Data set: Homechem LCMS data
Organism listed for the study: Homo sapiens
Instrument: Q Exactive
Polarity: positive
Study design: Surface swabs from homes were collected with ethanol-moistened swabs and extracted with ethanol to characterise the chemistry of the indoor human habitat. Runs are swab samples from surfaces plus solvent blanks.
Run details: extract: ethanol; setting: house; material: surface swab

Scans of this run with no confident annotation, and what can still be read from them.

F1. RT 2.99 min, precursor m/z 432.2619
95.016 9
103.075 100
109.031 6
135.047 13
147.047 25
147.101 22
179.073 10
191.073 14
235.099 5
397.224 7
Fragments with one fitting formula: 147.101 C7H15O3+, 103.075 C5H11O2+. No confident formula. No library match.

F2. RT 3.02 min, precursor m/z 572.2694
107.049 4 C7H7O+
131.049 5 C9H7O+
161.059 7 C10H9O2+
163.075 18 C10H11O2+
167.070 100 C9H11O3+
181.085 8 C10H13O3+
193.086 22 C11H13O3+
355.153 8
387.179 6
405.190 13 C22H29O7+
[M+NH4]+ of C27H38O12; a weak lead is Ssioriside, COc1cc(CC(CO)C(COC2OCC(O)C(O)C2O)Cc2cc(OC)c(O)c(OC)c2)cc(OC)c1O or something close to it. Class: Lignan glycosides.
Chance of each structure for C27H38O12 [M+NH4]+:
- Ssioriside, COc1cc(CC(CO)C(COC2OCC(O)C(O)C2O)Cc2cc(OC)c(O)c(OC)c2)cc(OC)c1O (0.69)
- not listed (0.31)

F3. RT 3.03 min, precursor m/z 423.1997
107.049 6 C7H7O+
131.049 7 C9H7O+
137.059 5 C8H9O2+
151.075 5 C9H11O2+
161.059 10 C10H9O2+
163.075 14 C10H11O2+
167.070 100 C9H11O3+
181.085 5 C10H13O3+
193.085 20 C11H13O3+
405.189 4 C22H29O7+
[M+H]+ of C22H30O8; best candidate, uncertain: 5,5'-Dimethoxysecoisolariciresinol, COc1cc(CC(CO)C(CO)Cc2cc(OC)c(O)c(OC)c2)cc(OC)c1O. Class: Dibenzylbutane lignans.
Chance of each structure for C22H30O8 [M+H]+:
- 5,5'-Dimethoxysecoisolariciresinol, COc1cc(CC(CO)C(CO)Cc2cc(OC)c(O)c(OC)c2)cc(OC)c1O (0.55)
- COc1cc(CC(O)C(O)CC(O)CCc2cc(OC)c(O)c(OC)c2)ccc1O (0.04)
- not listed (0.41)

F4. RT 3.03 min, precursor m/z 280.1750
108.080 17
109.064 9 C7H9O+
150.091 20 C9H12NO+
161.083 43 C10H11NO+•
161.095 9
179.093 29 C10H13NO2+•
180.102 100 C10H14NO2+
234.149 9
262.144 24
262.179 14
Ion formula probably C12H26NO6+.

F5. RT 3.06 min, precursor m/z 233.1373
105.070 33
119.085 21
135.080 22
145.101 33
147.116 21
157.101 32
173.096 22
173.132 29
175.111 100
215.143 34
The ion is C11H21O5+. Another ion of the same compound would help confirm this.

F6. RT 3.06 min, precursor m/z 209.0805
103.054 25 C8H7+
121.065 37 C8H9O+
131.049 23 C9H7O+
145.028 46 C9H5O2+
149.059 52 C9H9O2+
153.054 17 C8H9O3+
177.054 100 C10H9O3+
181.085 15 C10H13O3+
191.070 58 C11H11O3+
209.080 70 precursor
[M+H]+ of C11H12O4; best candidate, uncertain: Sinapaldehyde, COc1cc(C=CC=O)cc(OC)c1O.
Chance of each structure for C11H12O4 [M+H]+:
- Sinapaldehyde, COc1cc(C=CC=O)cc(OC)c1O (0.64)
- 6,8-dimethoxy-2H-chromen-7-ol, COc1cc2c(c(OC)c1O)OCC=C2 (0.05)
- C=CCC1=CC(=O)C(OC)=C(OC)C1=O (in silico) (0.03)
- not listed (0.28)

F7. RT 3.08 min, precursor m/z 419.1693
145.065 30 C10H9O+
167.070 97 C9H11O3+
173.059 71 C11H9O2+
205.086 73 C12H13O3+
217.085 66 C13H13O3+
219.102 38 C13H15O3+
231.102 30 C14H15O3+
315.086 85 C17H15O6+
330.109 100 C18H18O6+•
401.160 32 C22H25O7+
[M+H]+ of C22H26O8; best candidate, uncertain: syringaresinol, COc1cc(C2OCC3C(c4cc(OC)c(O)c(OC)c4)OCC23)cc(OC)c1O.
Chance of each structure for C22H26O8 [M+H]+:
- syringaresinol, COc1cc(C2OCC3C(c4cc(OC)c(O)c(OC)c4)OCC23)cc(OC)c1O (0.63)
- not listed (0.37)

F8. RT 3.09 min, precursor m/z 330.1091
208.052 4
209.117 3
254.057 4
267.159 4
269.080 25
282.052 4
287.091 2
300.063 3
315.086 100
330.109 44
Likely metal adduct ion.

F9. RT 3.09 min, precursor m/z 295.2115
81.070 41 C6H9+
83.085 9 C6H11+
85.065 30 C5H9O+
99.080 100 C6H11O+
103.075 9 C5H11O2+
143.106 20 C8H15O2+
157.122 16 C9H17O2+
175.133 8 C9H19O3+
181.086 16
295.211 14 precursor
Ion formula probably C14H31O6+. A better scan would help confirm this.

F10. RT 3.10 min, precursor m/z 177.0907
91.054 5 C7H7+
117.070 5 C9H9+
121.065 5 C8H9O+
131.085 6 C10H11+
133.101 4 C10H13+
149.059 5 C9H9O2+
149.096 4 C10H13O+
159.117 7
162.067 5 C10H10O2+•
177.091 100 precursor
The ion is C11H13O2+.

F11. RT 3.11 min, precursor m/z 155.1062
85.028 12 C4H5O2+
93.070 11 C7H9+
95.049 16 C6H7O+
95.085 52 C7H11+
98.984 100
99.080 8 C6H11O+
109.065 14 C7H9O+
109.101 23 C8H13+
137.096 8 C9H13O+
155.106 12 precursor
Ion C9H15O2+, likely [M+H]+ of C9H14O2; structure open.

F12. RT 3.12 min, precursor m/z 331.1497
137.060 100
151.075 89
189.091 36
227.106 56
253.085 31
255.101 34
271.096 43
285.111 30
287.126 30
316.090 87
No confident formula. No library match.

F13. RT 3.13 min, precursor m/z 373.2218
95.085 38 C7H11+
107.085 21 C8H11+
109.101 77 C8H13+
119.085 36 C9H11+
123.080 24 C8H11O+
135.116 100 C10H15+
137.096 21 C9H13O+
175.147 54 C13H19+
193.158 65 C13H21O+
211.169 61 C13H23O2+
Ion C19H33O7+, likely [M+H]+ of C19H32O7; structure open. Class: Fatty Acyls.
Chance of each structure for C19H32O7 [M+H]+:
- CC1=CC(=O)CC(C)(C)C1CCC(C)OC1OC(CO)C(O)C(O)C1O (0.12)
- not listed (0.88)

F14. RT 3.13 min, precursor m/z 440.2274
107.049 6 C7H7O+
131.049 5 C9H7O+
161.059 7 C10H9O2+
163.075 16 C10H11O2+
167.070 100 C9H11O3+
181.086 6 C10H13O3+
193.085 24 C11H13O3+
355.153 7 C21H23O5+
387.179 4 C22H27O6+
405.192 6
[M+NH4]+ of C22H30O8; best candidate, uncertain: 5,5'-Dimethoxysecoisolariciresinol, COc1cc(CC(CO)C(CO)Cc2cc(OC)c(O)c(OC)c2)cc(OC)c1O. Class: Dibenzylbutane lignans.
Chance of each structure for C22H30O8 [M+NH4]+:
- 5,5'-Dimethoxysecoisolariciresinol, COc1cc(CC(CO)C(CO)Cc2cc(OC)c(O)c(OC)c2)cc(OC)c1O (0.54)
- not listed (0.46)

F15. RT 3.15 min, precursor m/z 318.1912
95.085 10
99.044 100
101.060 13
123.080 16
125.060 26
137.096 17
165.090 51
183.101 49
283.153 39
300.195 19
Losses from the precursor: H2O + NH3 to 283.153. Candidate ion formulas, none certain: C15H28NO6+ 0.75. If C15H28NO6+: peaks explained: 283.153 C15H23O5+, 183.101 C10H15O3+, 165.090 C10H13O2+, 137.096 C9H13O+, 125.060 C7H9O2+, 123.080 C8H11O+, 101.060 C5H9O2+, 99.044 C5H7O2+, 95.085 C7H11+. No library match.

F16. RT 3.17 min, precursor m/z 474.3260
89.060 100 C4H9O2+
103.075 18 C5H11O2+
133.086 44 C6H13O3+
147.101 16 C7H15O3+
177.112 11 C8H17O4+
238.118 14
239.122 15
350.190 23
368.239 11
457.301 11 C21H45O10+
Ion C21H48NO10+, likely [M+NH4]+ of C21H44O10; structure open. Class: Organooxygen compounds. A better scan would help confirm this.
Chance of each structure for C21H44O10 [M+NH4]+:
- CCCOCCOCCOCCOCCOCCOCCOCCOCCOCCO (0.08)
- CC(O)COC(C)COC(C)COCCOCCOCCOCCOCCOCCO (in silico) (0.07)
- CC(CO)OCC(C)OCC(C)OCCOCCOCCOCCOCCOCCO (in silico) (0.05)
- CC(C)OCCOCCOCCOCCOCCOCCOCCOCCOCCO (0.03)
- not listed (0.77)

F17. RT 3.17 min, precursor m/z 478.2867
126.091 28 C7H12NO+
143.118 100 C7H15N2O+
186.123 86 C8H16N3O2+
187.144 13 C9H19N2O2+
205.154 21 C9H21N2O3+
213.123 23 C10H17N2O3+
231.134 50 C10H19N2O4+
248.160 20 C10H22N3O4+
311.207 35
373.244 14 C17H33N4O5+
Ion formula probably C20H40N5O8+.

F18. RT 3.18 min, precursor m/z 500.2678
227.137 5 C9H20N2NaO3+
253.115 14 C10H18N2NaO4+
270.142 100 C10H21N3NaO4+
395.225 3
457.262 32 C19H38N4NaO7+
500.267 40 precursor
Ion formula probably C20H39N5NaO8+.

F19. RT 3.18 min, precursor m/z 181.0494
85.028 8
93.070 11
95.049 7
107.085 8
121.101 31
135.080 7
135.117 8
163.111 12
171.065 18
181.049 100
The ion is C9H9O4+.

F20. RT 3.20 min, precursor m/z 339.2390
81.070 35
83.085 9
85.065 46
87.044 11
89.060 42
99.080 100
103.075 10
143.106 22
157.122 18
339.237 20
Fragments with one fitting formula: 103.075 C5H11O2+, 99.080 C6H11O+, 89.060 C4H9O2+, 87.044 C4H7O2+, 85.065 C5H9O+, 83.085 C6H11+, 81.070 C6H9+. No confident formula. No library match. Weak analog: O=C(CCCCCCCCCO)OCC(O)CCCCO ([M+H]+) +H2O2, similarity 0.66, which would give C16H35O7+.

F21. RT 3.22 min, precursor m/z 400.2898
87.044 7 C4H7O2+
89.060 100 C4H9O2+
101.060 14 C5H9O2+
103.075 58 C5H11O2+
117.091 11 C6H13O2+
133.086 21 C6H13O3+
147.101 40 C7H15O3+
161.116 12 C8H17O3+
205.144 9 C10H21O4+
383.263 18 C18H39O8+
Ion C18H42NO8+, likely [M+NH4]+ of C18H38O8; structure open. Class: Organooxygen compounds.

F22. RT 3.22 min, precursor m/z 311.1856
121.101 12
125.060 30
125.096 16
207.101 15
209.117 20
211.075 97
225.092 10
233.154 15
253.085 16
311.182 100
Likely calcium adduct ion: CaC11H31N2O5+.

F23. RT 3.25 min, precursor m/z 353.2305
81.070 1 C6H9+
93.069 1 C7H9+
99.044 1 C5H7O2+
99.080 2 C6H11O+
107.085 1 C8H11+
109.065 1 C7H9O+
123.080 1 C8H11O+
149.096 1 C10H13O+
335.219 13 C18H32NaO4+
353.230 100 precursor
Ion formula probably C18H34NaO5+. A better scan would help confirm this.

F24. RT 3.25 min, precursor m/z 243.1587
81.070 51 C6H9+
93.070 30 C7H9+
95.085 41 C7H11+
123.116 54 C9H15+
133.101 81 C10H13+
161.096 45 C11H13O+
179.106 100 C11H15O2+
207.101 40
207.137 38 C13H19O2+
225.110 30
Ion formula probably C13H23O4+.
Chance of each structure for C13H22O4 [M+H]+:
- COC1(OC)CCC2(C)C(O)CCC(=O)C2C1 (0.15)
- not listed (0.85)

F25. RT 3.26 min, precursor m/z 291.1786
93.070 27 C7H9+
99.044 28 C5H7O2+
109.065 40 C7H9O+
119.085 28 C9H11+
123.080 40 C8H11O+
145.101 40 C11H13+
149.096 34 C10H13O+
163.111 100 C11H15O+
205.122 51 C13H17O2+
273.185 41
Ion C14H27O6+, likely [M+H]+ of C14H26O6; structure open. A better scan would help confirm this.

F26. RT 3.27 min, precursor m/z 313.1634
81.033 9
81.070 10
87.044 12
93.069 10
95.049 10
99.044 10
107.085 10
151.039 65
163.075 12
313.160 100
Candidate ion formulas, none certain: C16H25O6+ 0.75. If C16H25O6+: fragments: 163.075 C10H11O2+, 151.039 C8H7O3+, 107.085 C8H11+, 99.044 C5H7O2+, 95.049 C6H7O+, 93.069 C7H9+, 87.044 C4H7O2+, 81.070 C6H9+, 81.033 C5H5O+. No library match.

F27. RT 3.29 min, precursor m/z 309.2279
81.070 8 C6H9+
99.044 13 C5H7O2+
99.080 18 C6H11O+
107.085 9 C8H11+
117.091 100 C6H13O2+
123.080 11 C8H11O+
125.096 10 C8H13O+
139.075 9 C8H11O2+
175.133 19 C9H19O3+
291.195 8
Ion C15H33O6+, likely [M+H]+ of C15H32O6; structure open. A better scan would help confirm this.

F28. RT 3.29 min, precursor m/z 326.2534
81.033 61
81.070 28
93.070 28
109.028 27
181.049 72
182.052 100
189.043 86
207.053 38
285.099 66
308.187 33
Ion formula probably C15H36NO6+. Another ion of the same compound would help confirm this.

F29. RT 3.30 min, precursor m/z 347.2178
83.085 40 C6H11+
99.044 68 C5H7O2+
115.075 52 C6H11O2+
118.050 53 C4H8NO3+
141.091 54 C8H13O2+
171.113 100 C8H15N2O2+
180.138 74 C11H18NO+
242.175 33 C13H24NO3+
285.180 72 C14H25N2O4+
329.196 59
Ion formula probably C16H31N2O6+.
Chance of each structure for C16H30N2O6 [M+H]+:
- CC1(C)CC(NC(=O)OCCO)CC(C)(CNC(=O)OCCO)C1 (0.43)
- not listed (0.57)

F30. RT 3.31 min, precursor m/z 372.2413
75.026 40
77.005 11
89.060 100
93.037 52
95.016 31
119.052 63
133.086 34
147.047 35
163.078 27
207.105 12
Fragments with one fitting formula: 133.086 C6H13O3+, 89.060 C4H9O2+. No confident formula. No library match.

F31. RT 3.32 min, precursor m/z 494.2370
99.080 15 C6H11O+
186.076 7 C8H12NO4+
199.075 11 C13H11O2+
211.075 16 C14H11O2+
223.075 34 C15H11O2+
237.091 38 C16H13O2+
251.106 20 C17H15O2+
261.128 14 C19H17O+
279.137 100
297.148 88 C19H21O3+
The ion is C25H36NO9+.

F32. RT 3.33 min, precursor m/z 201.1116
81.070 27 C6H9+
95.085 9 C7H11+
101.060 8 C5H9O2+
109.065 67 C7H9O+
111.044 16 C6H7O2+
113.096 8 C7H13O+
137.059 100 C8H9O2+
138.099 7
145.101 9
159.117 23
Ion C10H17O4+, likely [M+H]+ of C10H16O4; structure open.

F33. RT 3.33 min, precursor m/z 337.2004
75.026 8
89.060 17
93.036 12
95.016 8
107.085 6 C8H11+
109.064 7 C7H9O+
119.052 7
125.096 6 C8H13O+
153.091 7 C9H13O2+
337.198 100 precursor
Ion formula probably C19H29O5+. The call may need more than this one scan.

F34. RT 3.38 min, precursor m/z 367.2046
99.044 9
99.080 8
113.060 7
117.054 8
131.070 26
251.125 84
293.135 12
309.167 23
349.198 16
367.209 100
Fragments with one fitting formula: 131.070 C6H11O3+, 117.054 C5H9O3+, 113.060 C6H9O2+, 99.080 C6H11O+, 99.044 C5H7O2+. No confident formula. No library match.
